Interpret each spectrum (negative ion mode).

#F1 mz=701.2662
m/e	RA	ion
61.988	100.0
87.009	82.2	C3H3O3-
130.999	56.1	C4H3O5-
701.268	50.1	C32H45O17- precursor
254.043	39.2	C11H10O7-•
255.048	4.1
315.159	3.6
297.150	2.7
147.045	2.4
59.014	2.2
What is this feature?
Tentative composition C32H45O17-. CE 27.5.

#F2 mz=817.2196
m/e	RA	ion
353.103	100.0	C20H17O6-
817.219	85.2	C38H41O20- precursor
85.030	54.8	C4H5O2-
338.079	52.6	C19H14O6-•
323.056	48.2	C18H11O6-
277.050	42.2	C17H9O4-
337.072	40.7	C19H13O6-
159.045	33.8	C10H7O2-
191.020	29.0	C6H7O7-
295.060	25.1
What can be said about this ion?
Tentative composition C38H41O20-. CE 27.5.

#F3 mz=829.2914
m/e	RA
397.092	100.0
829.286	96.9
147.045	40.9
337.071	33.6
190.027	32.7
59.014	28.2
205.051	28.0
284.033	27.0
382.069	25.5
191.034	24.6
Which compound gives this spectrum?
Small ions: 59.014 C2H3O2-. CE 27.5.

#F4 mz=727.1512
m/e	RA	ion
88.988	100.0	C2HO4-
60.993	18.9	CHO3-
59.014	3.6
209.118	3.5
299.056	2.6
61.988	2.3
284.032	2.1
Annotation?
Tentative composition C34H31O18-. CE 27.5.

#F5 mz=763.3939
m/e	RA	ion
763.394	100.0	C37H63O14S- precursor
80.965	75.9	HO3S-
225.007	21.6	C6H9O7S-
94.981	16.5	CH3O3S-
79.957	13.6
164.986	13.2	C4H5O5S-
71.014	7.9	C3H3O2-
78.986	6.7	CH3O2S-
134.976	5.6	C3H3O4S-
148.992	5.3	C4H5O4S-
Identity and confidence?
A weak lead: SQDG 28:3;O2, C37H64O14S, [M-H]-. CE 27.5.

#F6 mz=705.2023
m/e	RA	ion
411.108	100.0	C22H19O8-
165.991	21.3
229.087	19.1	C14H13O3-
412.112	12.8
181.014	7.9	C8H5O5-
110.001	7.7
165.040	7.7	C5H9O6-
228.079	7.6
324.027	7.2
155.035	6.8	C7H7O4-
Identity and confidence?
C33H37O17-; most likely C33H38O17 as [M-H]-. No structure assigned. CE 27.5.

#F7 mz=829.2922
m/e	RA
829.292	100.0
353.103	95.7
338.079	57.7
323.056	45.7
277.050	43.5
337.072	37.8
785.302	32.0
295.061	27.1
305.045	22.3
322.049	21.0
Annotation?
Mass differences fit CO2 to 785.302. CE 27.5.

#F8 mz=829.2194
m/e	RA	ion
351.108	100.0	C17H19O8-
121.030	31.8	C7H5O2-
147.045	21.5	C9H7O2-
87.009	15.2	C3H3O3-
352.111	9.2
191.035	8.9	C10H7O4-
97.066	8.1	C6H9O-
291.087	7.1	C15H15O6-
122.038	6.7
107.050	6.4	C7H7O-
Which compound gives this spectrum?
Tentative composition C39H41O20-. CE 27.5.

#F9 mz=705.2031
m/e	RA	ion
411.108	100.0	C22H19O8-
165.991	18.5
229.087	18.4	C14H13O3-
412.111	12.4
191.056	9.3	C7H11O6-
181.014	9.2	C8H5O5-
228.079	8.2
110.001	7.3
155.035	6.7	C7H7O4-
324.027	6.7
Annotation?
C33H37O17-; most likely C33H38O17 as [M-H]-. No structure assigned. CE 27.5.

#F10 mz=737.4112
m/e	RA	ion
737.411	100.0	C39H61O13- precursor
277.217	51.2	C18H29O2-
197.118	41.0	C11H17O3-
179.107	6.6	C11H15O2-
278.221	5.6
59.014	5.3	C2H3O2-
71.014	5.2	C3H3O2-
69.035	3.8	C4H5O-
161.097	3.6	C11H13O-
101.024	3.4	C4H5O3-
Identity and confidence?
C39H61O13-; most likely C39H62O13 as [M-H]-. No structure assigned. CE 27.5.

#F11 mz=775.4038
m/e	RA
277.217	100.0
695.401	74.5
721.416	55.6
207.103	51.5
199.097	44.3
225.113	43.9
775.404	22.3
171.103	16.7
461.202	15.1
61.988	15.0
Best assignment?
No confident match or formula. CE 27.5.

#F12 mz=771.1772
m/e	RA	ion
300.027	100.0	C15H8O7-•
173.045	76.2	C7H9O5-
271.025	57.3
771.168	33.7
93.035	33.1	C6H5O-
255.030	26.7
595.130	24.2	C26H27O16-
301.033	15.3
243.030	11.4	C13H7O5-
272.029	6.1
What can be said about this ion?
[M-H]- of C36H36O19; a weak lead is CC1OC(Oc2c(-c3ccc(O)c(O)c3)oc3cc(O)cc(O)c3c2=O)C(OC2OC(COC(=O)C=Cc3ccc(O)c(O)c3)C(O)C(O)C2O)C(O)C1O or something close to it. CE 27.5.

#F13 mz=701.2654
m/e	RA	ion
701.268	100.0	C32H45O17- precursor
87.009	79.9	C3H3O3-
211.134	45.3	C12H19O3-
130.999	45.1	C4H3O5-
254.043	27.2	C11H10O7-•
147.045	23.2	C9H7O2-
121.030	16.7	C7H5O2-
122.037	12.8	C7H6O2-•
59.014	7.6	C2H3O2-
163.040	6.4	C9H7O3-
What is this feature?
Tentative composition C32H45O17-. CE 27.5.

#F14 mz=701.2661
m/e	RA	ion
87.009	100.0	C3H3O3-
130.999	69.8	C4H3O5-
701.269	57.2	C32H45O17- precursor
254.043	46.3	C11H10O7-•
147.045	5.2	C9H7O2-
211.134	4.9	C12H19O3-
255.047	4.5
315.160	3.8
121.030	3.0
287.165	2.9
What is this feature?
Tentative composition C32H45O17-. CE 27.5.

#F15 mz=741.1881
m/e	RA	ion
300.027	100.0	C15H8O7-•
741.188	79.1	C32H37O20- precursor
271.025	71.1
255.030	31.9
301.033	16.4
243.030	11.8	C13H7O5-
272.029	8.8
151.004	7.6
178.999	4.5
227.035	4.0	C13H7O4-
Best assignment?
[M-H]- of C32H38O20; a weak lead is CC1OC(OCC2OC(Oc3c(-c4ccc(O)c(O)c4)oc4cc(O)cc(O)c4c3=O)C(OC3OCC(O)(CO)C3O)C(O)C2O)C(O)C(O)C1O or something close to it. CE 27.5.
Chance of each structure for C32H38O20 [M-H]-: CC1OC(OCC2OC(Oc3c(-c4ccc(O)c(O)c4)oc4cc(O)cc(O)c4c3=O)C(OC3OCC(O)(CO)C3O)C(O)C2O)C(O)C(O)C1O (0.20); Helicianeoide B, CC1OC(Oc2c(-c3ccc(O)c(O)c3)oc3cc(O)cc(O)c3c2=O)C(OC2OC(COC3OCC(O)C(O)C3O)C(O)C(O)C2O)C(O)C1O (0.05); quercetin 3-(2G-xylosylrutinoside), CC1OC(OCC2OC(Oc3c(-c4ccc(O)c(O)c4)oc4cc(O)cc(O)c4c3=O)C(OC3OCC(O)C(O)C3O)C(O)C2O)C(O)C(O)C1O (0.05); not listed (0.70)

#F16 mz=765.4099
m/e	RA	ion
765.409	100.0	C37H65O14S- precursor
80.965	78.1	HO3S-
225.007	22.3	C6H9O7S-
94.981	16.4	CH3O3S-
79.957	12.7
164.986	12.0	C4H5O5S-
209.118	8.9	C12H17O3-
71.014	8.6	C3H3O2-
148.991	6.7	C4H5O4S-
134.976	6.1	C3H3O4S-
Best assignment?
Tentative composition C37H65O14S-. CE 27.5.

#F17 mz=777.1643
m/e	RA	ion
300.027	100.0
741.187	73.3	C32H37O20- loss of HCl
271.024	55.5
255.029	23.3
301.033	17.0
742.191	16.6
243.029	9.2	C13H7O5-
151.004	6.6
272.028	6.1
178.999	3.6
Which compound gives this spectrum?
[M+Cl]- of C32H38O20; a weak lead is Saluenin, CC1OC(OCC2OC(Oc3c(-c4ccc(O)c(O)c4)oc4cc(O)cc(O)c4c3=O)C(O)C(O)C2O)C(OC2OCC(O)C(O)C2O)C(O)C1O or something close to it. CE 27.5.

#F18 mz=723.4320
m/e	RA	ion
277.217	100.0	C18H29O2-
723.432	99.6	C39H63O12- precursor
183.139	74.4	C11H19O2-
278.221	10.9
165.128	10.1	C11H17O-
61.988	9.1
209.119	7.9	C12H17O3-
59.014	7.6	C2H3O2-
71.014	6.5	C3H3O2-
227.128	6.3
Annotation?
Tentative composition C39H63O12-. CE 27.5.

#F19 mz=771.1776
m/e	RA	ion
300.027	100.0	C15H8O7-•
271.025	53.8
771.174	42.8	C36H35O19- precursor
173.045	29.1	C7H9O5-
255.030	25.6
595.130	17.7	C26H27O16-
301.033	15.5
93.035	11.6	C6H5O-
243.030	9.2	C13H7O5-
151.004	6.8
What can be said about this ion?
[M-H]- of C36H36O19; a weak lead is CC1OC(Oc2c(-c3ccc(O)c(O)c3)oc3cc(O)cc(O)c3c2=O)C(OC2OC(COC(=O)C=Cc3ccc(O)c(O)c3)C(O)C(O)C2O)C(O)C1O or something close to it. Likely class: Flavonoids. CE 27.5.

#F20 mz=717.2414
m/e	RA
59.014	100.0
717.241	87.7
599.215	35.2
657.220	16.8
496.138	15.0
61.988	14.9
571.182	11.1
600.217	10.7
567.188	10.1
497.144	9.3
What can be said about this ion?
Mass differences fit C2H4O2 to 657.220. Small ions: 59.014 C2H3O2-. CE 27.5.

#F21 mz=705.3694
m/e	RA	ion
209.118	100.0	C12H17O3-
411.108	16.6
227.129	13.8	C12H19O4-
396.084	7.3
210.122	7.1
253.093	5.9	C9H17O8-
59.014	5.4	C2H3O2-
83.050	5.2	C5H7O-
71.014	4.1	C3H3O2-
61.988	3.4
Identity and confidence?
Tentative composition C34H57O15-. CE 27.5.

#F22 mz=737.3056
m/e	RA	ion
737.305	100.0	C33H53O16S- precursor
80.965	76.8	HO3S-
225.007	24.3	C6H9O7S-
94.981	17.5	CH3O3S-
164.986	14.6	C4H5O5S-
79.957	13.4
71.014	9.6	C3H3O2-
59.014	7.9	C2H3O2-
183.139	7.0	C11H19O2-
148.991	6.9	C4H5O4S-
What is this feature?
Tentative composition C33H53O16S-. CE 27.5.

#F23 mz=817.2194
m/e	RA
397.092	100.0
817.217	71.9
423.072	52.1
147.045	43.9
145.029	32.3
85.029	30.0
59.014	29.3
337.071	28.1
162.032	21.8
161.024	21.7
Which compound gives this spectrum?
Small ions: 85.029 C4H5O2-, 59.014 C2H3O2-. CE 27.5.

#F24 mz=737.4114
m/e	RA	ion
737.411	100.0	C39H61O13- precursor
197.118	84.5	C11H17O3-
277.217	31.7	C18H29O2-
59.014	6.6	C2H3O2-
179.108	6.6	C11H15O2-
71.014	5.9	C3H3O2-
198.122	5.5
101.024	4.9	C4H5O3-
241.109	4.5	C12H17O5-
69.035	3.9	C4H5O-
Annotation?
C39H61O13-; most likely C39H62O13 as [M-H]-. No structure assigned. CE 27.5.

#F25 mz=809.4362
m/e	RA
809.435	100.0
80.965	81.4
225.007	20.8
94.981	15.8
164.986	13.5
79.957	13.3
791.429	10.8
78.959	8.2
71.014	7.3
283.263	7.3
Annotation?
Mass differences fit H2O to 791.429. Small ions: 71.014 C3H3O2-. CE 27.5.

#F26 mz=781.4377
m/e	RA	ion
225.113	100.0	C12H17O4-
277.217	91.0	C18H29O2-
207.102	51.6	C12H15O3-
461.203	42.3	C21H33O11-
721.416	32.1	C39H61O12- loss of C2H4O2
59.014	15.2	C2H3O2-
181.123	15.1	C11H17O2-
243.123	11.3	C12H19O5-
99.009	9.9	C4H3O3-
163.113	8.9	C11H15O-
Best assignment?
Tentative composition C41H65O14-. CE 27.5.

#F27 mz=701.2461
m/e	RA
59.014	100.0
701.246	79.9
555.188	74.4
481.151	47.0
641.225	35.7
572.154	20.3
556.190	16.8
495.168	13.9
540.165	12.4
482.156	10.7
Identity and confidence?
Mass differences fit C2H4O2 to 641.225, C6H10O4 to 555.188. Formula candidates: C35H40F2N2O9P-, score 0.81. The first would be C35H41F2N2O9P as [M-H]-. If C35H40F2N2O9P-: assigned ions: 641.225 C33H36F2N2O7P-, 540.165 C32H24F2NO5-, 59.014 C2H3O2-. CE 27.5.

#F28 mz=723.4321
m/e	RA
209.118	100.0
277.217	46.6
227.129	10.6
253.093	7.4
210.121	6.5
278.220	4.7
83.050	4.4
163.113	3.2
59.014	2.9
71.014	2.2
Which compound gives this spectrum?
Formula candidates: C39H63O12-, score 0.83. The first would be C39H64O12 as [M-H]-. If C39H63O12-: fragment formulas: 277.217 C18H29O2-, 253.093 C9H17O8-, 227.129 C12H19O4-, 209.118 C12H17O3-, 83.050 C5H7O-. CE 27.5.

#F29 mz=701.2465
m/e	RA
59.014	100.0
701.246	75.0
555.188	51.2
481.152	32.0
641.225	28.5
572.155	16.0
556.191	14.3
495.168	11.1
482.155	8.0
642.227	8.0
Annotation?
Mass differences fit C2H4O2 to 641.225, C6H10O4 to 555.188. Small ions: 59.014 C2H3O2-. CE 27.5.

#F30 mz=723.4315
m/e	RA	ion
277.217	100.0	C18H29O2-
723.432	94.8	C39H63O12- precursor
183.139	73.6	C11H19O2-
278.220	12.7
165.128	10.0	C11H17O-
209.118	7.8	C12H17O3-
59.014	7.3	C2H3O2-
253.093	6.2	C9H17O8-
71.014	5.8	C3H3O2-
101.025	4.9	C4H5O3-
Identity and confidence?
Tentative composition C39H63O12-. CE 27.5.
